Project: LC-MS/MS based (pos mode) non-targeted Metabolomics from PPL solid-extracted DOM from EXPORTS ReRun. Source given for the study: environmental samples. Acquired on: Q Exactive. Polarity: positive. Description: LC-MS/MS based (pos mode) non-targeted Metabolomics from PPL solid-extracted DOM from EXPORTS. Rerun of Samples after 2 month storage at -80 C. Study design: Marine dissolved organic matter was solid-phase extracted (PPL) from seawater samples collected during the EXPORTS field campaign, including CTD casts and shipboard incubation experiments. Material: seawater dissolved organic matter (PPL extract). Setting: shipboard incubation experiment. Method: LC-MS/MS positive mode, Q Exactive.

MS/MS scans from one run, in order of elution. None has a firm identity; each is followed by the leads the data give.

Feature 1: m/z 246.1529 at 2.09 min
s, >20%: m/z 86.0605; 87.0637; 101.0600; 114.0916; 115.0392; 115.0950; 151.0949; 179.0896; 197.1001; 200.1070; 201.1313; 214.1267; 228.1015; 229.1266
Tentative composition C11H21N2O4+. The selected precursor is its M+1 isotope peak.

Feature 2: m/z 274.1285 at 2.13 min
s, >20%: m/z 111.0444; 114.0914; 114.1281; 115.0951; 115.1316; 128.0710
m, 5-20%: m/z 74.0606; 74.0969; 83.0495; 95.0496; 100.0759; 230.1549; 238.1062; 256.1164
Likely formula C12H19NO6 ([M+H]+, ion C12H20NO6+). A better scan would help confirm this.
Assigned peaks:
  74.0606: C3H8NO+
  74.0969: C4H12N+
  83.0495: C5H7O+ loss of C7H13NO5
  95.0496: C6H7O+ loss of C6H13NO5
  100.0759: C5H10NO+ loss of C7H10O5
  111.0444: C6H7O2+ loss of C6H13NO4
  114.0914: C6H12NO+ loss of C6H8O5
  114.1281: C7H16N+ loss of C5H4O6
  128.0710: C6H10NO2+ loss of C6H10O4

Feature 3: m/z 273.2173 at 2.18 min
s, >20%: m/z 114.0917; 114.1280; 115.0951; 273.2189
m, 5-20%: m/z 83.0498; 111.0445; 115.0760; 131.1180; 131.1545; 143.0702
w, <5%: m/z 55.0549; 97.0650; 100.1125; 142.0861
Likely formula C14H28N2O3 ([M+H]+, ion C14H29N2O3+). A better scan would help confirm this.
Candidates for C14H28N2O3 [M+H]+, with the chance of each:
  13% CNCCCCCCNC(=O)CCCCCC(=O)O (in silico)
  87% not listed
Assigned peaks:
  55.0549: C4H7+
  83.0498: C5H7O+ loss of C9H22N2O2
  97.0650: C6H9O+ loss of C8H20N2O2
  100.1125: C6H14N+ loss of C8H15NO3
  111.0445: C6H7O2+ loss of C8H22N2O
  114.0917: C6H12NO+ loss of C8H17NO2
  114.1280: C7H16N+ loss of C7H13NO3
  115.0760: C6H11O2+ loss of C8H18N2O
  131.1180: C6H15N2O+ loss of C8H14O2
  131.1545: C7H19N2+ loss of C7H10O3
  142.0861: C7H12NO2+ loss of C7H17NO
  143.0702: C7H11O3+ loss of C7H18N2
  273.2189: C14H29N2O3+ precursor

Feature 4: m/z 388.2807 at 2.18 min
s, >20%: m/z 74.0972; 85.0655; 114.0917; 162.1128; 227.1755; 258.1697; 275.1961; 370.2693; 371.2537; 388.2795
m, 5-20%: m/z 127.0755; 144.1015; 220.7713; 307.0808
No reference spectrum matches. Formula: undetermined. Low-mass fragments fit 162.1128 C7H16NO3+, 127.0755 C7H11O2+, 114.0917 C6H12NO+, 85.0655 C5H9O+.

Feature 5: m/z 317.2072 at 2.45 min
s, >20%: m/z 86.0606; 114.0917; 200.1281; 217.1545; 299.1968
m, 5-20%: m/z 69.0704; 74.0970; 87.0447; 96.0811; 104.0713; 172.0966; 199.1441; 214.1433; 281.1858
Likely formula C15H28N2O5 ([M+H]+, ion C15H29N2O5+).
Candidates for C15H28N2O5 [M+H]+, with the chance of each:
  12% CC(C)(C)OC(=O)NCCCCCC(=O)NCCCC(=O)O
  88% not listed
Assigned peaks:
  69.0704: C5H9+
  74.0970: C4H12N+
  86.0606: C4H8NO+
  87.0447: C4H7O2+
  96.0811: C6H10N+
  104.0713: C4H10NO2+
  114.0917: C6H12NO+
  172.0966: C8H14NO3+ loss of C7H15NO2
  199.1441: C10H19N2O2+ loss of C5H10O3
  200.1281: C10H18NO3+ loss of C5H11NO2
  217.1545: C10H21N2O3+ loss of C5H8O2
  299.1968: C15H27N2O4+ loss of H2O

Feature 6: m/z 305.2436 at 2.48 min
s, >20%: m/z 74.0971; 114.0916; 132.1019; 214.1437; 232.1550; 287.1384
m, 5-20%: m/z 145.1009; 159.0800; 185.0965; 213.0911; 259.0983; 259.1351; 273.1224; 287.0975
Tentative composition C15H33N2O4+. A better scan would help confirm this.

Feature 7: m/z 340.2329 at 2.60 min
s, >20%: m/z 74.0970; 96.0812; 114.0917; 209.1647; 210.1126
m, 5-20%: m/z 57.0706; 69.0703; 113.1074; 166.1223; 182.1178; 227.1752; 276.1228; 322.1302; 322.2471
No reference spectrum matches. Candidate ion formulas, none certain: C15H34NO7+, score 0.32. Low-mass fragments fit 114.0917 C6H12NO+, 113.1074 C6H13N2+, 96.0812 C6H10N+, 74.0970 C4H12N+, 69.0703 C5H9+.

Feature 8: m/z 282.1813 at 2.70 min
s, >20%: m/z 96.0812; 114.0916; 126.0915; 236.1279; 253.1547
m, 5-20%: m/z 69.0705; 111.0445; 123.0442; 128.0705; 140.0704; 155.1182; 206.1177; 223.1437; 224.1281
Tentative composition C14H24N3O3+.
Assigned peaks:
  69.0705: C5H9+
  96.0812: C6H10N+ loss of C8H14N2O3
  111.0445: C6H7O2+ loss of C8H17N3O
  114.0916: C6H12NO+ loss of C8H12N2O2
  123.0442: C7H7O2+ loss of C7H17N3O
  126.0915: C7H12NO+ loss of C7H12N2O2
  128.0705: C6H10NO2+ loss of C8H14N2O
  140.0704: C7H10NO2+ loss of C7H14N2O
  155.1182: C8H15N2O+ loss of C6H9NO2
  206.1177: C12H16NO2+ loss of C2H8N2O
  224.1281: C12H18NO3+ loss of C2H6N2
  253.1547: C13H21N2O3+ loss of CH3N

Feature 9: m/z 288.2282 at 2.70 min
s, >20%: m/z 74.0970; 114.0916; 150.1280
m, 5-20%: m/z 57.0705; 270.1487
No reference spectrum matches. Candidate ion formulas, none certain: C14H30N3O3+, score 0.69. If right, neutral C14H29N3O3, [M+H]+. Under C14H30N3O3+: peaks explained: 150.1280 C10H16N+, 114.0916 C6H12NO+, 74.0970 C4H12N+, 57.0705 C4H9+.

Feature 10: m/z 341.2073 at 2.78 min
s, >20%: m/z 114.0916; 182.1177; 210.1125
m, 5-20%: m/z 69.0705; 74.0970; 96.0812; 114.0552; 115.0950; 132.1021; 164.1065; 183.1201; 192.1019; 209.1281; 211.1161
Likely formula C17H28N2O5 ([M+H]+, ion C17H29N2O5+).
Assigned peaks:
  69.0705: C5H9+
  74.0970: C4H12N+
  96.0812: C6H10N+
  114.0552: C5H8NO2+
  114.0916: C6H12NO+
  132.1021: C6H14NO2+
  182.1177: C10H16NO2+ loss of C7H13NO3
  192.1019: C11H14NO2+ loss of C6H15NO3
  210.1125: C11H16NO3+ loss of C6H13NO2

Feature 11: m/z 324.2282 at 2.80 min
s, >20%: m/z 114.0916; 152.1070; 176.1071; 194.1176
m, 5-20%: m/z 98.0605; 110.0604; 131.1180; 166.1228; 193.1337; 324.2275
Likely formula C17H29N3O3 ([M+H]+, ion C17H30N3O3+).
Assigned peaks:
  98.0605: C5H8NO+
  110.0604: C6H8NO+
  114.0916: C6H12NO+
  131.1180: C6H15N2O+ loss of C11H15NO2
  152.1070: C9H14NO+ loss of C8H16N2O2
  166.1228: C10H16NO+ loss of C7H14N2O2
  176.1071: C11H14NO+ loss of C6H16N2O2
  193.1337: C11H17N2O+ loss of C6H13NO2
  194.1176: C11H16NO2+ loss of C6H14N2O
  324.2275: C17H30N3O3+ precursor

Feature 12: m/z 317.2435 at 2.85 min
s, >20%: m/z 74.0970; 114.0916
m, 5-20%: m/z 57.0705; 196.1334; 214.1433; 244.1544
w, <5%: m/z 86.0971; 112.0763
Likely formula C16H32N2O4 ([M+H]+, ion C16H33N2O4+). A better scan would help confirm this.
Candidates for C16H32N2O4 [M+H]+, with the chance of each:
  13% O=C(CCCCC(=O)NCCCCCO)NCCCCCO (in silico)
  87% not listed
Assigned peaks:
  57.0705: C4H9+
  74.0970: C4H12N+
  86.0971: C5H12N+
  112.0763: C6H10NO+
  114.0916: C6H12NO+
  244.1544: C12H22NO4+ loss of C4H11N

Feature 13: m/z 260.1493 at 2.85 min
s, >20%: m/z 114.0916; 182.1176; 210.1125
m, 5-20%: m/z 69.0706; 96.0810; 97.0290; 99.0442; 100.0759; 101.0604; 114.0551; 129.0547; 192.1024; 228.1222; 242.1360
[M+H]+ of C12H21NO5; a weak lead is 6-(5-carboxypentylamino)-6-oxohexanoic acid, O=C(O)CCCCCNC(=O)CCCCC(=O)O or something close to it.
Candidates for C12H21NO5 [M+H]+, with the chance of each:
  33% 6-(5-carboxypentylamino)-6-oxohexanoic acid, O=C(O)CCCCCNC(=O)CCCCC(=O)O
  67% not listed
Assigned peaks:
  69.0706: C5H9+ loss of C7H13NO5
  96.0810: C6H10N+ loss of C6H12O5
  97.0290: C5H5O2+ loss of C7H17NO3
  99.0442: C5H7O2+ loss of C7H15NO3
  100.0759: C5H10NO+ loss of C7H12O4
  101.0604: C5H9O2+ loss of C7H13NO3
  114.0551: C5H8NO2+ loss of C7H14O3
  114.0916: C6H12NO+ loss of C6H10O4
  129.0547: C6H9O3+ loss of C6H13NO2
  182.1176: C10H16NO2+ loss of C2H6O3
  192.1024: C11H14NO2+ loss of CH8O3
  210.1125: C11H16NO3+ loss of CH6O2

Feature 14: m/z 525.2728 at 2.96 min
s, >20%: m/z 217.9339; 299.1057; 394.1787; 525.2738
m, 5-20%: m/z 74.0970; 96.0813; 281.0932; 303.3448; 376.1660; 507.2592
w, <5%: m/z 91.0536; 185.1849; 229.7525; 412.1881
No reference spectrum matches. Formula: undetermined. Low-mass fragments fit 96.0813 C6H10N+, 74.0970 C4H12N+.

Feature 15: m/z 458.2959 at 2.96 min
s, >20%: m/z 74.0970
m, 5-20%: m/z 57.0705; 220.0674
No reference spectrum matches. Formula: undetermined. Low-mass fragments fit 74.0970 C4H12N+, 57.0705 C4H9+.
